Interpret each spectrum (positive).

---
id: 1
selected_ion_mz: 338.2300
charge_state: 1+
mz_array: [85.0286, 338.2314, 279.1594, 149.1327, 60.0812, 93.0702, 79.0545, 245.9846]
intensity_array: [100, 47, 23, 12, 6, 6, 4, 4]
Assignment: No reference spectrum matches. Tentative formulas, best first: C17H33NNaO4+ 0.13. Low-mass fragments fit 93.0702 C7H9+, 85.0286 C4H5O2+, 60.0812 C3H10N+. Often a marker: 85.0286 (the acylcarnitine marker); isomers are possible. It comes off at 254 s.

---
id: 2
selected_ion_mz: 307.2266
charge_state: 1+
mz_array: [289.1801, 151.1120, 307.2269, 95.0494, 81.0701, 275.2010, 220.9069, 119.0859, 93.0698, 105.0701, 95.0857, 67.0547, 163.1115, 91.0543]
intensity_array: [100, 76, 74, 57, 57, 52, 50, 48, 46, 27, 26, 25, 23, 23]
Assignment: The ion is C19H31O3+. It comes off at 261 s.
Fragment ions: m/z 307.2269 precursor; m/z 275.2010 C18H27O2+ (loss of CH4O); m/z 163.1115 C11H15O+ (loss of C8H16O2); m/z 151.1120 C10H15O+ (loss of C9H16O2); m/z 119.0859 C9H11+ (loss of C10H20O3); m/z 105.0701 C8H9+; m/z 95.0857 C7H11+; m/z 95.0494 C6H7O+; m/z 93.0698 C7H9+; m/z 91.0543 C7H7+; m/z 81.0701 C6H9+; m/z 67.0547 C5H7+

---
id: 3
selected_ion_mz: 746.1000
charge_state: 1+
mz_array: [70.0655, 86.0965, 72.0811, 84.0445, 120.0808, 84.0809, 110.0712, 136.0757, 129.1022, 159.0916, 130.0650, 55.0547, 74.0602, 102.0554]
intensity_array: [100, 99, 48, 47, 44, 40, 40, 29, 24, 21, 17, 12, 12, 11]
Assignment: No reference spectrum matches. No confident formula. Low-mass fragments fit 159.0916 C10H11N2+, 136.0757 C8H10NO+, 130.0650 C9H8N+, 129.1022 C6H13N2O+, 120.0808 C8H10N+, 110.0712 C5H8N3+, 102.0554 C4H8NO2+, 86.0965 C5H12N+, 84.0809 C5H10N+, 84.0445 C4H6NO+, 74.0602 C3H8NO+, 72.0811 C4H10N+, 70.0655 C4H8N+, 55.0547 C4H7+. Often a marker: 159.0916 (tryptophan immonium), 136.0757 (tyrosine immonium), 130.0650 (indole methylene); isomers are possible. It comes off at 274 s.

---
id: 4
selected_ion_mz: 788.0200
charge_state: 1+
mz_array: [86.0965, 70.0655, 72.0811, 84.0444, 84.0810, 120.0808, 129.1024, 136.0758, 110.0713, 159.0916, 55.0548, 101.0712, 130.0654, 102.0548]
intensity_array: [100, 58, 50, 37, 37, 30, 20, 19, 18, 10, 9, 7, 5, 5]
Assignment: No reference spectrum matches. No confident formula. Low-mass fragments fit 159.0916 C10H11N2+, 136.0758 C8H10NO+, 130.0654 C9H8N+, 129.1024 C6H13N2O+, 120.0808 C8H10N+, 110.0713 C5H8N3+, 102.0548 C4H8NO2+, 101.0712 C4H9N2O+, 86.0965 C5H12N+, 84.0810 C5H10N+, 84.0444 C4H6NO+, 72.0811 C4H10N+, 70.0655 C4H8N+, 55.0548 C4H7+. Often a marker: 136.0758 (tyrosine immonium), 120.0808 (phenylalanine immonium), 110.0713 (histidine immonium); isomers are possible. It comes off at 282 s.

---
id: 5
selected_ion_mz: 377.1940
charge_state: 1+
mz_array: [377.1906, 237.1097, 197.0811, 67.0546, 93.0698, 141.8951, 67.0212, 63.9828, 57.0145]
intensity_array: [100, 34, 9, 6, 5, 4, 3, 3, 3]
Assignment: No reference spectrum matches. No confident formula. Low-mass fragments fit 93.0698 C7H9+, 67.0546 C5H7+. It comes off at 313 s.

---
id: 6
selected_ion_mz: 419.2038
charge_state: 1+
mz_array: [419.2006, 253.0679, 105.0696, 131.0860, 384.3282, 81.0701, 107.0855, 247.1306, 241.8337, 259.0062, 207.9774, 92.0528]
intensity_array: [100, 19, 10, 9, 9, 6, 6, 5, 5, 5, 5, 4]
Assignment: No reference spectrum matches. Tentative formulas, best first: C21H32NaO7+ 0.20. Low-mass fragments fit 131.0860 C10H11+, 107.0855 C8H11+, 105.0696 C8H9+, 81.0701 C6H9+. It comes off at 329 s.

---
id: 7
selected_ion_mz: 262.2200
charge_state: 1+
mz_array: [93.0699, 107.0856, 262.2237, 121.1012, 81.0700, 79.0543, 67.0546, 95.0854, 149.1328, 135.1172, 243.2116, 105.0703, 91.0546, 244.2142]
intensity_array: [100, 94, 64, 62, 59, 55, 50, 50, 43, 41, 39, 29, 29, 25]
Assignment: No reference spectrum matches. Tentative formulas, best first: C14H32NOS+ 0.30. It comes off at 337 s.

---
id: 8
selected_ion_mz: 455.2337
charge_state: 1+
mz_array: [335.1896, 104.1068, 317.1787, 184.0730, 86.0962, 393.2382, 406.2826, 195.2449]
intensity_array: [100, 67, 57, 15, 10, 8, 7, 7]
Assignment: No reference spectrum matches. No confident formula. Low-mass fragments fit 104.1068 C5H14NO+, 86.0962 C5H12N+. Often a marker: 104.1068 (choline); isomers are possible. It comes off at 352 s.

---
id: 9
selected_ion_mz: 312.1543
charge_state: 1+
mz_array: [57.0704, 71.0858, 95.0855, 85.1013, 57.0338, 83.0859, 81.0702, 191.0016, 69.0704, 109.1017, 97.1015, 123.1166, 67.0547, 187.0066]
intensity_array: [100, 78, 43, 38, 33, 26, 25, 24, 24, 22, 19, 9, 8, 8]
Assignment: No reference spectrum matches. Tentative formulas, best first: C14H22N3O5+ 0.10; C17H27ClNS+ 0.08. Low-mass fragments fit 123.1166 C9H15+, 109.1017 C8H13+, 97.1015 C7H13+, 95.0855 C7H11+, 85.1013 C6H13+, 83.0859 C6H11+, 81.0702 C6H9+, 71.0858 C5H11+, 69.0704 C5H9+, 67.0547 C5H7+, 57.0704 C4H9+, 57.0338 C3H5O+. It comes off at 461 s.

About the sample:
Species: Mus musculus
MS platform: Q Exactive
Material: kidney
Extract: methanol-water (1:1)
Sex: female
Method: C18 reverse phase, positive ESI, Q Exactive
Study: ABX 3D Mouse Plates 17-21
